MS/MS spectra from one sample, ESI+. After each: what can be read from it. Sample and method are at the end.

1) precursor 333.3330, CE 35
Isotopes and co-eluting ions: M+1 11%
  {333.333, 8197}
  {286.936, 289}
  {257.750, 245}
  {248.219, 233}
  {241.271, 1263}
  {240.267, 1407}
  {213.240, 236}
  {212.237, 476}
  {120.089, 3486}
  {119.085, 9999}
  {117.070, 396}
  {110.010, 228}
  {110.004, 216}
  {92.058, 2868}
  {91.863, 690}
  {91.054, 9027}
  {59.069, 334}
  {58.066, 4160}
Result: Fragments with one fitting formula: 119.085 C9H11+, 91.054 C7H7+. Elutes at 2.4 min.

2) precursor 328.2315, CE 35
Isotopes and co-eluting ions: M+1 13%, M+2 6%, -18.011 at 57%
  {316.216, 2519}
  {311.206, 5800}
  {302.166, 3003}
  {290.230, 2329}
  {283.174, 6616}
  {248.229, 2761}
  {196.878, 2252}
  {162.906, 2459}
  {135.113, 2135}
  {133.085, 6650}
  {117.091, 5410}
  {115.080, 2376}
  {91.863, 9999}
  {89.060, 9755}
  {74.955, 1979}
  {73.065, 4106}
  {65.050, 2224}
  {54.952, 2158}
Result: Composition C14H34NO7+; not identified further. A better scan would help confirm this. Estimated probability 0.98. Elutes at 2.4 min.
Annotated peaks: m/z 73.065 C4H9O+; m/z 89.060 C4H9O2+; m/z 117.091 C6H13O2+; m/z 133.085 C6H13O3+; m/z 283.174 C12H27O7+; m/z 311.206 C14H31O7+

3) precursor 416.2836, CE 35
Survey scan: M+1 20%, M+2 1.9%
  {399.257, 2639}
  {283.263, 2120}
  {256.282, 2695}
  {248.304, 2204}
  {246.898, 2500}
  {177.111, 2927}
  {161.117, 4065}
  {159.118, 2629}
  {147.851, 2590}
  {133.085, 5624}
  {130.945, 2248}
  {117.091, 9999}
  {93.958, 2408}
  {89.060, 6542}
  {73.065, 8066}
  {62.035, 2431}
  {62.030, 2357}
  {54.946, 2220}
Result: Fragments with one fitting formula: 161.117 C8H17O3+, 133.085 C6H13O3+, 117.091 C6H13O2+, 89.060 C4H9O2+. Elutes at 2.4 min.

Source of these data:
MS platform: Thermo Q Exactive Orbitrap
Run type: pooled QC
Run details: chromatography: HILIC; Thermo Accucore Amide HILIC (150 x 2.1mm, 2.6um); material: Eye tissue
Data set: Metabolomic analysis of Axon Regeneration in Xenopus laevis Retina
